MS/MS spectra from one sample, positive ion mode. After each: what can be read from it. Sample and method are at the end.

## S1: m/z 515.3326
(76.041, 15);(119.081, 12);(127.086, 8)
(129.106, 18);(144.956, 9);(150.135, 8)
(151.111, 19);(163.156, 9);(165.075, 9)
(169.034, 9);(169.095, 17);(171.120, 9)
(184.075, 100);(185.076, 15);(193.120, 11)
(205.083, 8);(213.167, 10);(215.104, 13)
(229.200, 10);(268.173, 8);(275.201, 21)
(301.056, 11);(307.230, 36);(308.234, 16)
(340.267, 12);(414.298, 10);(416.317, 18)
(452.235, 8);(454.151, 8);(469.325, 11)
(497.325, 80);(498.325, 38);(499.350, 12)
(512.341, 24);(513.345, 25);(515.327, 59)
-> Neutral losses: CH2O2 to 469.325. Small ions: 163.156 C6H19N4O+, 119.081 C4H11N2O2+. Retention 343 s.

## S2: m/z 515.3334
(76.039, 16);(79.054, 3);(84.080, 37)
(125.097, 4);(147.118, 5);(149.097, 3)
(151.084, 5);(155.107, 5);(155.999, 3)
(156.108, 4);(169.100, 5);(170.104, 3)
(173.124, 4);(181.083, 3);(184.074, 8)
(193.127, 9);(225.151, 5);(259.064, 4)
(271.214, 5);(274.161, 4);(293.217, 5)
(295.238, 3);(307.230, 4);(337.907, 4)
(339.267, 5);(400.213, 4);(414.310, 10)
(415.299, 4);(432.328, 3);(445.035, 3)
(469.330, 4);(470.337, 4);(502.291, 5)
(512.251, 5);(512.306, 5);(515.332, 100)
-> Small ions: 170.104 C6H12N5O+, 155.107 C9H15O2+, 84.080 C5H10N+, 79.054 C6H7+. Retention 336 s.

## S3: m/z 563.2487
(85.027, 4);(133.085, 3);(141.093, 4)
(158.079, 3);(165.092, 5) [C10H13O2+];(183.056, 3)
(184.075, 10);(185.077, 3);(209.010, 4)
(211.023, 3);(212.989, 3);(215.180, 4)
(255.172, 3);(269.116, 3);(274.084, 3)
(304.142, 4);(310.116, 8);(311.207, 3)
(336.888, 5);(340.251, 3);(342.201, 4)
(347.219, 6) [C19H32NaO4+];(369.086, 3);(369.202, 13)
(373.026, 4);(383.251, 3);(387.215, 100) [C21H32NaO5+]
(388.219, 19);(403.139, 3);(407.132, 4)
(424.777, 3);(427.195, 7);(468.123, 3)
(534.329, 3);(547.303, 4);(563.254, 44)
-> Best ion formula, uncertain: C27H40NaO11+. A better scan would help confirm this. (p = 0.85). Retention 336 s.

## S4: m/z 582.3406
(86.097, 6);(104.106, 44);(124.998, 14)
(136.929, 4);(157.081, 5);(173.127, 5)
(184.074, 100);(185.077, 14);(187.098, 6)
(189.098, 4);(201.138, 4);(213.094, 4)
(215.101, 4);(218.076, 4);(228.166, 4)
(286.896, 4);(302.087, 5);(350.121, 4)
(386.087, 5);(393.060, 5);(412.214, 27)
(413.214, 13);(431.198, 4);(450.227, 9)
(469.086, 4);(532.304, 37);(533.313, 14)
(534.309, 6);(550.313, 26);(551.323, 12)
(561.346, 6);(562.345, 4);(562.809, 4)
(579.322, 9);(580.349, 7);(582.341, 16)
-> Neutral losses: CH4O to 550.313. Small ions: 86.097 C5H12N+. Retention 341 s.

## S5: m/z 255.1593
(97.060, 2);(109.101, 6) [C8H13+];(110.106, 2)
(111.080, 2);(121.068, 2);(125.094, 5)
(135.052, 2);(135.079, 7);(135.118, 4)
(137.095, 4);(139.075, 7) [C8H11O2+];(140.083, 2)
(149.132, 15) [C11H17+];(150.134, 2);(151.111, 2)
(151.138, 2);(162.083, 3);(167.141, 2)
(173.130, 2);(175.152, 2);(179.041, 2)
(179.074, 3);(185.053, 3);(191.143, 11) [C13H19O+ (CH2O2 + H2O lost)]
(193.156, 9);(195.050, 2);(195.138, 100) [C12H19O2+ (C2H4O2 lost)]
(196.143, 15);(199.095, 5);(201.131, 3)
(203.098, 2);(215.005, 3);(221.086, 2)
(234.118, 2);(248.116, 2);(255.160, 51) [C14H23O4+ (precursor)]
-> C14H23O4+; most likely C14H22O4 as [M+H]+. No structure assigned. (p = 0.78). Retention 340 s.

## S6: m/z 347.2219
(79.055, 9) [C6H7+];(81.070, 12) [C6H9+];(131.084, 6)
(132.093, 6);(133.102, 8) [C10H13+];(137.096, 15) [C9H13O+]
(149.095, 10) [C10H13O+];(149.132, 9) [C11H17+];(151.075, 9) [C9H11O2+]
(153.131, 6);(159.081, 7) [C11H11O+];(159.116, 14) [C12H15+]
(163.078, 6);(165.091, 100) [C10H13O2+];(166.093, 8)
(173.130, 6);(175.111, 10) [C12H15O+];(177.091, 21) [C11H13O2+]
(177.124, 7);(189.126, 6);(190.089, 8)
(191.112, 11);(201.128, 6) [C14H17O+];(202.100, 10)
(203.108, 38);(205.121, 16);(206.124, 7)
(215.150, 6);(217.122, 10) [C14H17O2+];(231.140, 8)
(232.150, 6);(311.201, 15) [C21H27O2+ (2 H2O lost)];(319.199, 8)
(329.210, 48) [C21H29O3+ (H2O lost)];(330.219, 15) [C21H30O3+•];(347.220, 82) [C21H31O4+ (precursor)]
-> C21H31O4+; most likely C21H30O4 as [M+H]+. No structure assigned. (p = 0.90). Retention 336 s.
Candidates for C21H30O4 [M+H]+, with the chance of each: 13% Cc1c(C)c2c(c(C)c1O)C=CC(C)(CCCC(C)CCC(=O)O)O2 (in silico) | 87% not listed

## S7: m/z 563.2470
(84.082, 5);(104.106, 12);(121.102, 4)
(137.097, 4);(147.117, 3);(154.932, 4)
(157.105, 4);(165.094, 8);(184.075, 8)
(192.100, 5);(194.122, 3);(198.087, 3)
(204.111, 4);(213.078, 5);(236.063, 3)
(305.228, 3);(308.160, 3);(310.126, 7)
(319.204, 4) [C21H28NaO+];(331.271, 4);(334.138, 4)
(348.234, 6);(349.223, 5) [C17H33O7+];(356.314, 4)
(369.206, 20) [C23H29O4+];(373.274, 3);(374.667, 4)
(387.216, 100) [C23H31O5+];(387.279, 5);(388.217, 20)
(389.224, 7);(472.224, 3);(516.308, 6)
(547.297, 3);(561.203, 3);(563.247, 49) [C27H40NaO11+ (precursor)]
-> Best ion formula, uncertain: C27H40NaO11+. (p = 0.81). Retention 337 s.

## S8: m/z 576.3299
(86.094, 3);(104.107, 32) [C5H14NO+];(105.110, 3)
(124.998, 9);(129.068, 3);(164.919, 2)
(165.124, 2);(166.065, 3);(184.073, 100)
(185.046, 2);(185.076, 7);(186.078, 5)
(203.003, 2);(256.097, 2);(258.106, 2)
(286.104, 2);(288.164, 2);(291.186, 2)
(298.180, 2);(301.067, 3);(321.211, 2)
(333.031, 2);(406.213, 5);(407.204, 3)
(433.113, 2);(436.223, 2);(476.251, 2)
(515.239, 3);(540.309, 6) [C28H47NO7P+ (2 H2O lost)];(542.317, 2)
(558.317, 20) [C28H49NO8P+ (H2O lost)];(559.329, 4);(560.332, 6)
(561.343, 2);(574.308, 8);(576.333, 49) [C28H51NO9P+ (precursor)]
-> A weak lead: LPC 20:4;O2, C28H50NO9P, [M+H]+. (p = 0.67). Retention 342 s.

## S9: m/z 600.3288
(87.092, 4);(104.107, 23) [C5H14NO+];(124.998, 10)
(131.083, 5);(157.103, 5);(165.091, 5) [C10H13O2+]
(166.062, 6);(184.074, 100);(203.155, 5)
(204.120, 8);(255.154, 8);(268.099, 4)
(274.107, 4) [C15H16NO4+];(284.321, 5);(329.209, 5) [C14H34O6P+]
(334.902, 5);(347.225, 12);(381.249, 5)
(478.972, 6);(480.316, 5);(483.111, 4)
(501.121, 6);(511.364, 5);(521.471, 4)
(539.268, 5);(564.308, 34) [C30H47NO7P+ (2 H2O lost)];(565.308, 15)
(565.373, 6);(569.012, 5);(582.323, 24)
(582.425, 5);(583.334, 9);(584.316, 13)
(597.361, 10);(598.324, 6);(600.322, 20)
-> A weak lead: LPC 22:6;O2, C30H50NO9P, [M+H]+. (p = 0.58). Retention 338 s.

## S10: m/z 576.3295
(86.097, 11) [C5H12N+];(104.107, 30) [C5H14NO+];(105.112, 2)
(115.077, 2);(125.000, 8) [C2H6O4P+];(125.130, 2)
(135.080, 2);(146.983, 2);(184.073, 100)
(184.128, 2);(185.074, 6);(200.893, 2)
(217.114, 2);(258.114, 3);(298.069, 2)
(301.071, 6) [C16H13O6+];(302.078, 2);(326.126, 2)
(371.109, 3);(374.126, 2);(381.263, 2)
(395.096, 2);(405.228, 2);(459.234, 2)
(470.983, 2);(479.161, 2);(522.018, 2)
(534.323, 2);(540.313, 5);(558.263, 2)
(558.327, 12);(559.325, 14) [C28H50NO8P+•];(560.339, 9)
(569.966, 3);(574.310, 8);(576.331, 38) [C28H51NO9P+ (precursor)]
-> A weak lead: LPC 20:4;O2, C28H50NO9P, [M+H]+. (p = 0.66). Retention 341 s.

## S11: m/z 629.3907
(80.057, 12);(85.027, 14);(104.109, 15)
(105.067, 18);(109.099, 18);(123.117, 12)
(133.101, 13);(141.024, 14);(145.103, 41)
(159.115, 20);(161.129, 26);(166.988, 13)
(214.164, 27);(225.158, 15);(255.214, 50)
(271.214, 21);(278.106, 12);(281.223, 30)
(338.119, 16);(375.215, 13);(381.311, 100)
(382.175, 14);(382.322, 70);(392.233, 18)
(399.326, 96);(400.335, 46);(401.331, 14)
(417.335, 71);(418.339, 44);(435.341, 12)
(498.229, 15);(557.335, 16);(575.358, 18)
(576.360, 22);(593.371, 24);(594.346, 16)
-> Best ion formula, uncertain: C33H57O11+. A better scan would help confirm this. Retention 340 s.

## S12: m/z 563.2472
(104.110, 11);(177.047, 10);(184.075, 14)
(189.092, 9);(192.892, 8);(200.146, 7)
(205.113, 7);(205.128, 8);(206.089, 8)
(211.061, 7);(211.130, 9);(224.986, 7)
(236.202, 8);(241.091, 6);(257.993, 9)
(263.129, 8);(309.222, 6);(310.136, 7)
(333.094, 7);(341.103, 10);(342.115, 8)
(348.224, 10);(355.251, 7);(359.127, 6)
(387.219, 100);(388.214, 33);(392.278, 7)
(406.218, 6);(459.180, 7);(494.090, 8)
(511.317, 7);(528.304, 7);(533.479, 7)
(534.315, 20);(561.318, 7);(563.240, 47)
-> Best ion formula, uncertain: C27H40NaO11+. A better scan would help confirm this. Retention 339 s.

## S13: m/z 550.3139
(85.063, 4);(86.090, 4);(99.081, 4) [C6H11O+]
(124.998, 14);(132.087, 5);(153.986, 4)
(163.148, 4);(184.074, 100);(185.076, 6)
(187.149, 5) [C14H19+];(192.140, 5);(205.156, 4)
(216.044, 4);(219.137, 4);(222.128, 5) [C16H16N+]
(232.168, 5);(280.095, 4) [C10H19NO6P+];(286.056, 4)
(290.965, 4);(298.121, 4);(301.081, 5)
(312.283, 4);(321.161, 4);(345.105, 4)
(348.065, 4);(369.214, 4);(397.180, 4)
(399.165, 3);(471.132, 4);(475.235, 6)
(515.484, 5);(517.169, 4);(532.303, 7) [C26H47NO8P+ (H2O lost)]
(537.335, 5);(543.282, 6);(550.314, 37) [C26H49NO9P+ (precursor)]
-> Best ion formula, uncertain: C26H49NO9P+. Class: Glycerophospholipids. (p = 0.90). Retention 342 s.

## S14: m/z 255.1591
(80.914, 1);(95.086, 2);(109.101, 8) [C8H13+]
(111.083, 3);(119.077, 1);(123.117, 2)
(125.097, 5) [C8H13O+];(126.098, 1);(133.104, 2)
(135.081, 3);(137.096, 4) [C9H13O+];(139.074, 11)
(145.107, 1);(149.134, 7);(150.133, 1)
(151.117, 1);(151.147, 7) [C11H19+];(153.089, 3)
(167.146, 7);(174.140, 1);(177.170, 1)
(181.084, 4);(191.142, 6);(192.141, 1)
(193.081, 1);(193.155, 3);(195.062, 1)
(195.138, 100) [C12H19O2+ (C2H4O2 lost)];(196.143, 12);(197.006, 1)
(199.094, 2);(209.162, 1);(210.143, 1)
(219.138, 3);(238.151, 2);(255.159, 39) [C14H23O4+ (precursor)]
-> C14H23O4+; most likely C14H22O4 as [M+H]+. No structure assigned. (p = 0.88). Retention 339 s.

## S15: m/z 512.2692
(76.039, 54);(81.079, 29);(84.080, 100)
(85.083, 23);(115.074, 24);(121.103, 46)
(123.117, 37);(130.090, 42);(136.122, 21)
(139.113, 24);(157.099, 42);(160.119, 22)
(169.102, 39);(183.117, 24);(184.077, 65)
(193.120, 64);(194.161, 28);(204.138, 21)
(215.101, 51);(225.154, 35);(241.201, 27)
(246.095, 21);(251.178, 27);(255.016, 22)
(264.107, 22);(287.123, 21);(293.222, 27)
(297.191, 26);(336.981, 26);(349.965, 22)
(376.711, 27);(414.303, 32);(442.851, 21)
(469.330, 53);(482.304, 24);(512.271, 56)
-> Small ions: 123.117 C9H15+, 76.039 C2H6NO2+. Retention 336 s.

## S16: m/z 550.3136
(81.071, 2);(86.097, 13) [C5H12N+];(104.107, 41) [C5H14NO+]
(105.112, 4);(110.057, 2);(120.087, 3)
(123.117, 2);(124.999, 16) [C2H6O4P+];(145.061, 2)
(145.100, 4) [C11H13+];(163.014, 3);(166.063, 7) [C5H13NO3P+]
(171.103, 2);(177.026, 2);(183.942, 2)
(184.073, 100);(185.077, 10);(232.808, 2)
(258.100, 3);(259.109, 3);(274.329, 2)
(333.259, 2);(355.222, 3);(412.210, 2)
(413.181, 2);(436.233, 2);(450.190, 2)
(512.257, 2);(513.283, 2);(527.994, 2)
(532.305, 7) [C26H47NO8P+ (H2O lost)];(533.306, 4);(534.332, 3)
(547.312, 2);(548.264, 2);(550.316, 95) [C26H49NO9P+ (precursor)]
-> C26H49NO9P+; most likely C26H48NO9P as [M+H]+. No structure assigned. (p = 0.84). Retention 339 s.

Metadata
Organism: Homo sapiens
Acquired on: maXis 4G
Preparation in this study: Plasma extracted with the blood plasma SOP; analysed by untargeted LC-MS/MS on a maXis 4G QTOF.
Clinical group: healthy
Material: blood plasma
Title: Nobel twin study blood plasma
Tags: blood, serum, twins, NAFLD, Cirrhosis
Accession: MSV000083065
